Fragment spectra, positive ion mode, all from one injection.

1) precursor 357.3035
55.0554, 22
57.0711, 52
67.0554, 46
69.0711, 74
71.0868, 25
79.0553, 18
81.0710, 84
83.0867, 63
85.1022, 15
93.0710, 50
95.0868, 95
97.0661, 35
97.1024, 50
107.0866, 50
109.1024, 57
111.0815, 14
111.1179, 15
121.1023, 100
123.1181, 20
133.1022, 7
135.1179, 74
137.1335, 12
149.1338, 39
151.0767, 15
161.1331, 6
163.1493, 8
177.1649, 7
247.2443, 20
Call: Small ions: 137.1335 C10H17+, 111.0815 C7H11O+, 85.1022 C6H13+, 79.0553 C6H7+. tR 453 s.

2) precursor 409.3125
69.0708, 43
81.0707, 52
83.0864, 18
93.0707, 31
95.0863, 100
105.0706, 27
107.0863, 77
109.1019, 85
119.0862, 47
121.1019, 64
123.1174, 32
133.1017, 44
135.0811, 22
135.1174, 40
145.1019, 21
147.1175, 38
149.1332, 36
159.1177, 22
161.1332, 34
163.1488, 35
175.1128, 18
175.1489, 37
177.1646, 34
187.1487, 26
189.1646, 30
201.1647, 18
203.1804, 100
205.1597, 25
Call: Small ions: 163.1488 C12H19+, 161.1332 C12H17+, 159.1177 C12H15+, 149.1332 C11H17+, 145.1019 C11H13+, 135.0811 C9H11O+, 119.0862 C9H11+, 109.1019 C8H13+, 107.0863 C8H11+, 105.0706 C8H9+, 95.0863 C7H11+, 93.0707 C7H9+, 83.0864 C6H11+, 81.0707 C6H9+, 69.0708 C5H9+. tR 449 s.

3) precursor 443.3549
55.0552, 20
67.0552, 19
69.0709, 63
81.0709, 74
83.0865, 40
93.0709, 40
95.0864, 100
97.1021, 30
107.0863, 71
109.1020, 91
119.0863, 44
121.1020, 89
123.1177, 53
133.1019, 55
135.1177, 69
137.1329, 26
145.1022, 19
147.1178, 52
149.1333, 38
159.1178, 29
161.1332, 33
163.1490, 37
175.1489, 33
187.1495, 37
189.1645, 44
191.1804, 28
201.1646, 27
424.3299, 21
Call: Small ions: 163.1490 C12H19+, 161.1332 C12H17+, 159.1178 C12H15+, 149.1333 C11H17+, 145.1022 C11H13+, 137.1329 C10H17+, 119.0863 C9H11+, 109.1020 C8H13+, 107.0863 C8H11+, 97.1021 C7H13+, 95.0864 C7H11+, 93.0709 C7H9+, 83.0865 C6H11+, 81.0709 C6H9+, 69.0709 C5H9+, 67.0552 C5H7+, 55.0552 C4H7+. tR 450 s.

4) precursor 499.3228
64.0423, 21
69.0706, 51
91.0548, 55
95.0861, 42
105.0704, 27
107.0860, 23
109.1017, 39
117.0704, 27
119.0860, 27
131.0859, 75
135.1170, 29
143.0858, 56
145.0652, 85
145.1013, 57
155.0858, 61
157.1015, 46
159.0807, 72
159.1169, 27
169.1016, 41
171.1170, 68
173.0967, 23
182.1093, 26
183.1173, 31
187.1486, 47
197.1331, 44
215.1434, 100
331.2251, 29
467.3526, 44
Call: Small ions: 171.1170 C13H15+, 169.1016 C13H13+, 159.1169 C12H15+, 157.1015 C12H13+, 155.0858 C12H11+, 145.1013 C11H13+, 143.0858 C11H11+, 131.0859 C10H11+, 119.0860 C9H11+, 117.0704 C9H9+, 109.1017 C8H13+, 107.0860 C8H11+, 105.0704 C8H9+, 95.0861 C7H11+, 91.0548 C7H7+, 69.0706 C5H9+. Possible markers: 91.0548 (benzyl or tropylium). tR 451 s.

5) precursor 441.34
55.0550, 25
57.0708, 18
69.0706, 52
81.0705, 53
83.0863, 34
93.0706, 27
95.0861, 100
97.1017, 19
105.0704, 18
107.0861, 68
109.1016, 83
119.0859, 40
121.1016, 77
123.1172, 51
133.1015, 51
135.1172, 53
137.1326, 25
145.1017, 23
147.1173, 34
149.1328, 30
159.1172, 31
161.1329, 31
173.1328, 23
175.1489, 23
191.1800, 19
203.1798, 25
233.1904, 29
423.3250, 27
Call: Small ions: 173.1328 C13H17+, 161.1329 C12H17+, 159.1172 C12H15+, 149.1328 C11H17+, 145.1017 C11H13+, 137.1326 C10H17+, 119.0859 C9H11+, 109.1016 C8H13+, 107.0861 C8H11+, 105.0704 C8H9+, 97.1017 C7H13+, 95.0861 C7H11+, 93.0706 C7H9+, 83.0863 C6H11+, 81.0705 C6H9+, 69.0706 C5H9+, 57.0708 C4H9+, 55.0550 C4H7+. tR 458 s.

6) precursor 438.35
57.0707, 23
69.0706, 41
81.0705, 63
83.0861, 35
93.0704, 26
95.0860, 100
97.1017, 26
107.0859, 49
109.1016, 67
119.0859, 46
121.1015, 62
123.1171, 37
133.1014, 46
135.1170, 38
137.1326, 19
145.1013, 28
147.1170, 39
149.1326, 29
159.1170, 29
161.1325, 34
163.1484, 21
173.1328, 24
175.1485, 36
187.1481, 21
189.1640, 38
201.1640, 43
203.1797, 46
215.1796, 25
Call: Small ions: 173.1328 C13H17+, 163.1484 C12H19+, 161.1325 C12H17+, 159.1170 C12H15+, 149.1326 C11H17+, 145.1013 C11H13+, 137.1326 C10H17+, 119.0859 C9H11+, 109.1016 C8H13+, 107.0859 C8H11+, 97.1017 C7H13+, 95.0860 C7H11+, 93.0704 C7H9+, 83.0861 C6H11+, 81.0705 C6H9+, 69.0706 C5H9+, 57.0707 C4H9+. tR 456 s.

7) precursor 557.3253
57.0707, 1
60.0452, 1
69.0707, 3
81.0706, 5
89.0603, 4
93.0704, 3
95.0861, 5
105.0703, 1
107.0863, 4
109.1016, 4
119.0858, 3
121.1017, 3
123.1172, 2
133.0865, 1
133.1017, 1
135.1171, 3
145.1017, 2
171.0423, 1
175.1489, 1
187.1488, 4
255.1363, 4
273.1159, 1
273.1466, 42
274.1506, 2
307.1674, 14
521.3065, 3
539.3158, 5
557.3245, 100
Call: Small ions: 119.0858 C9H11+, 109.1016 C8H13+, 107.0863 C8H11+, 95.0861 C7H11+, 93.0704 C7H9+, 89.0603 C4H9O2+, 81.0706 C6H9+, 69.0707 C5H9+. tR 451 s.

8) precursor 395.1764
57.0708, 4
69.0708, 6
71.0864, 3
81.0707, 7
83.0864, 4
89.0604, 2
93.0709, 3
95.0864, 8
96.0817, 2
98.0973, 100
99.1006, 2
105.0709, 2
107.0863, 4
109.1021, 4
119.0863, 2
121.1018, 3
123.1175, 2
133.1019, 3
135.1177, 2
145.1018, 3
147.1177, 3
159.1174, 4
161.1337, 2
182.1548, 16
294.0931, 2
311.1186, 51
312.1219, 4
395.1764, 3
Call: Small ions: 98.0973 C6H12N+, 95.0864 C7H11+, 81.0707 C6H9+, 69.0708 C5H9+. tR 449 s.

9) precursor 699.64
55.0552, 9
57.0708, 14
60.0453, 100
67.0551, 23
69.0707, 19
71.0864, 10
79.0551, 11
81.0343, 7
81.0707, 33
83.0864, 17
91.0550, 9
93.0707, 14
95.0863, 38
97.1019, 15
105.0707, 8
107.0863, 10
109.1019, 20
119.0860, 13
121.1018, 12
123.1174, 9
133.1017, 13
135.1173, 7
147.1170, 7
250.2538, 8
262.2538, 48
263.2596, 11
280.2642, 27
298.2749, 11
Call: Small ions: 119.0860 C9H11+, 109.1019 C8H13+, 107.0863 C8H11+, 105.0707 C8H9+, 97.1019 C7H13+, 95.0863 C7H11+, 93.0707 C7H9+, 91.0550 C7H7+, 83.0864 C6H11+, 81.0707 C6H9+, 81.0343 C5H5O+, 79.0551 C6H7+, 71.0864 C5H11+, 69.0707 C5H9+, 67.0551 C5H7+, 60.0453 C2H6NO+, 57.0708 C4H9+, 55.0552 C4H7+. tR 462 s.

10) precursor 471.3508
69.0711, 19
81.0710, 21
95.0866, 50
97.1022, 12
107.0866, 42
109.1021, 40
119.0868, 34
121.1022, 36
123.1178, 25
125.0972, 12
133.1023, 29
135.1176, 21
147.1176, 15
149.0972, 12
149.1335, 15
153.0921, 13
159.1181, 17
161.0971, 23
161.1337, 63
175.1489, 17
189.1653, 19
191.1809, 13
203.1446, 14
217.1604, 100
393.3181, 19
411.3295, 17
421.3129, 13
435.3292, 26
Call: Small ions: 153.0921 C9H13O2+, 149.1335 C11H17+, 109.1021 C8H13+, 107.0866 C8H11+. tR 454 s.

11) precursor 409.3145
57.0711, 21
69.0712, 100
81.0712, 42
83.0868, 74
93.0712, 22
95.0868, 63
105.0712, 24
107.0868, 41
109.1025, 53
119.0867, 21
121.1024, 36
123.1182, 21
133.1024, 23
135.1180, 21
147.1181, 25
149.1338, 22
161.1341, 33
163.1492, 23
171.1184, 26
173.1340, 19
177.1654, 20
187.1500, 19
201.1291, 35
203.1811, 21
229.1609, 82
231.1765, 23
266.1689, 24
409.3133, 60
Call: Small ions: 163.1492 C12H19+. tR 453 s.

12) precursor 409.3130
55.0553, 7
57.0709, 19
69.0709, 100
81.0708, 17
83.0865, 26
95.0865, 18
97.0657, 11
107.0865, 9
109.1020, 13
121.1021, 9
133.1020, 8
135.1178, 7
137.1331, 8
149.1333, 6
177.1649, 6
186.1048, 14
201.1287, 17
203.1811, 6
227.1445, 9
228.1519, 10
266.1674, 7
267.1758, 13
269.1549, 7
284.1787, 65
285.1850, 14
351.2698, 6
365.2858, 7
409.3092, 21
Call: Small ions: 149.1333 C11H17+, 137.1331 C10H17+, 109.1020 C8H13+, 107.0865 C8H11+, 97.0657 C6H9O+, 95.0865 C7H11+, 83.0865 C6H11+, 81.0708 C6H9+, 69.0709 C5H9+. tR 459 s.

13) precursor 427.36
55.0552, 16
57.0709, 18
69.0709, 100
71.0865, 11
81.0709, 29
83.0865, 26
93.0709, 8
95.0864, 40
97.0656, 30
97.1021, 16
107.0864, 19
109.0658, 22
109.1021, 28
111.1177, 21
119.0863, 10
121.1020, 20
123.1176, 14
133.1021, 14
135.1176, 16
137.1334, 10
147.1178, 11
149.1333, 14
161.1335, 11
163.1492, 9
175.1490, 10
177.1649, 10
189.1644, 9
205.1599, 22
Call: Small ions: 163.1492 C12H19+, 161.1335 C12H17+, 149.1333 C11H17+, 137.1334 C10H17+, 119.0863 C9H11+, 111.1177 C8H15+, 109.1021 C8H13+, 109.0658 C7H9O+, 107.0864 C8H11+, 97.1021 C7H13+, 97.0656 C6H9O+, 95.0864 C7H11+, 93.0709 C7H9+, 83.0865 C6H11+, 81.0709 C6H9+, 71.0865 C5H11+, 69.0709 C5H9+. tR 459 s.

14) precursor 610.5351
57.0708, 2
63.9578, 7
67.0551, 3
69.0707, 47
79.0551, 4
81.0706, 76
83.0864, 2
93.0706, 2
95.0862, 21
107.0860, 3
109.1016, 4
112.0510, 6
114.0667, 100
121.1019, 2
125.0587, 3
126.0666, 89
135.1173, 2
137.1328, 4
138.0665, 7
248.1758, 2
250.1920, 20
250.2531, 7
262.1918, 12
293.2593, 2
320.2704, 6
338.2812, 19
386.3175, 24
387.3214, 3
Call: Small ions: 95.0862 C7H11+, 81.0706 C6H9+, 69.0707 C5H9+. tR 461 s.

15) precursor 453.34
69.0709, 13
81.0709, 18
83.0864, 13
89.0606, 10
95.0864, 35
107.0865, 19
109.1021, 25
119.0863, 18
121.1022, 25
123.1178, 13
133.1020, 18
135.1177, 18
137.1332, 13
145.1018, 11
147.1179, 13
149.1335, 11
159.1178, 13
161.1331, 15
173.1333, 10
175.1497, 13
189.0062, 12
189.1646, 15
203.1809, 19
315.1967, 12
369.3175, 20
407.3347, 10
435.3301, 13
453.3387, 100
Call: Small ions: 173.1333 C13H17+, 161.1331 C12H17+, 159.1178 C12H15+, 149.1335 C11H17+, 145.1018 C11H13+, 137.1332 C10H17+, 119.0863 C9H11+, 109.1021 C8H13+, 107.0865 C8H11+, 95.0864 C7H11+, 89.0606 C4H9O2+, 83.0864 C6H11+, 69.0709 C5H9+. Possible markers: 89.0606 (polyethylene glycol unit). tR 458 s.

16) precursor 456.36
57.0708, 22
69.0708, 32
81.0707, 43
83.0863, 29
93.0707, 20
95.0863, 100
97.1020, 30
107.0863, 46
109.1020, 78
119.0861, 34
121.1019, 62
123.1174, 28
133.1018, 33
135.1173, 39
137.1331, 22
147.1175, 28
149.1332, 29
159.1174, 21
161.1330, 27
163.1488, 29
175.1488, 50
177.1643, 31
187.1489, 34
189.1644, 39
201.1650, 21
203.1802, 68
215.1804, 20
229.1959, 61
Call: Small ions: 163.1488 C12H19+, 161.1330 C12H17+, 159.1174 C12H15+, 149.1332 C11H17+, 137.1331 C10H17+, 119.0861 C9H11+, 109.1020 C8H13+, 107.0863 C8H11+, 97.1020 C7H13+, 95.0863 C7H11+, 93.0707 C7H9+, 83.0863 C6H11+, 81.0707 C6H9+, 69.0708 C5H9+, 57.0708 C4H9+. tR 450 s.

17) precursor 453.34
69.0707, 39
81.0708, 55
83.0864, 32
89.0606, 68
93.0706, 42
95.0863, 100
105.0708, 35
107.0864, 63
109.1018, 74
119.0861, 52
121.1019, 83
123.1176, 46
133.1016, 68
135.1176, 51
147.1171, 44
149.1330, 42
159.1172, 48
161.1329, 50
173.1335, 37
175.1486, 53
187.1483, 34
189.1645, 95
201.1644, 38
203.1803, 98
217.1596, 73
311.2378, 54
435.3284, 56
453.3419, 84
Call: Small ions: 173.1335 C13H17+, 161.1329 C12H17+, 159.1172 C12H15+, 149.1330 C11H17+, 119.0861 C9H11+, 109.1018 C8H13+, 107.0864 C8H11+, 105.0708 C8H9+, 95.0863 C7H11+, 93.0706 C7H9+, 89.0606 C4H9O2+, 83.0864 C6H11+, 81.0708 C6H9+, 69.0707 C5H9+. Possible markers: 89.0606 (polyethylene glycol unit). tR 454 s.

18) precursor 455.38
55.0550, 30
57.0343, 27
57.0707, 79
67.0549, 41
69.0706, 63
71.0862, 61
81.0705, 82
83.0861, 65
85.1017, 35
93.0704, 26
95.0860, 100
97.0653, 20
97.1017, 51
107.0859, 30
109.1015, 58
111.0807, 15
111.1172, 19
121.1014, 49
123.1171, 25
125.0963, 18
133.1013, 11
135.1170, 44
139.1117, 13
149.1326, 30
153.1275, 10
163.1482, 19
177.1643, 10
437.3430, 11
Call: Small ions: 163.1482 C12H19+, 149.1326 C11H17+, 125.0963 C8H13O+, 111.1172 C8H15+, 111.0807 C7H11O+, 109.1015 C8H13+, 107.0859 C8H11+, 97.1017 C7H13+, 97.0653 C6H9O+, 95.0860 C7H11+, 93.0704 C7H9+, 85.1017 C6H13+, 83.0861 C6H11+, 81.0705 C6H9+, 71.0862 C5H11+, 69.0706 C5H9+, 67.0549 C5H7+, 57.0707 C4H9+, 57.0343 C3H5O+, 55.0550 C4H7+. tR 456 s.

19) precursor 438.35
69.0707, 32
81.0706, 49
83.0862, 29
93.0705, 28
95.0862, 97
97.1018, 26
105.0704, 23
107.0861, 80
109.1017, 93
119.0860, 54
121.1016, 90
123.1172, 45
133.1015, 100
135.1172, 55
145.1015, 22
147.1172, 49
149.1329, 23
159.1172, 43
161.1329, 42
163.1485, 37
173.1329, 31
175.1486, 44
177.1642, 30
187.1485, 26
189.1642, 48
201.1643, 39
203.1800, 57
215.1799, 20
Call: Small ions: 173.1329 C13H17+, 163.1485 C12H19+, 161.1329 C12H17+, 159.1172 C12H15+, 149.1329 C11H17+, 145.1015 C11H13+, 119.0860 C9H11+, 109.1017 C8H13+, 107.0861 C8H11+, 105.0704 C8H9+, 97.1018 C7H13+, 95.0862 C7H11+, 93.0705 C7H9+, 83.0862 C6H11+, 81.0706 C6H9+, 69.0707 C5H9+. tR 451 s.

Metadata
Sample origin: Euphorbiaceae
Instrument: Q-Exactive Plus
Preparation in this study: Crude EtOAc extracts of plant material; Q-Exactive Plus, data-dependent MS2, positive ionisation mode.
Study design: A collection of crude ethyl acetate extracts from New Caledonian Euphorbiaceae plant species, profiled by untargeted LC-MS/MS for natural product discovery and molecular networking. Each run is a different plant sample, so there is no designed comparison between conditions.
Material: plant crude extract
Extract: ethyl acetate
Method: Q-Exactive Plus, ddMS2, positive mode
Setting: New Caledonia
Dataset: New Caledonian Euphorbiaceae part1
Keywords: euphorbiaceae, new-caledonia
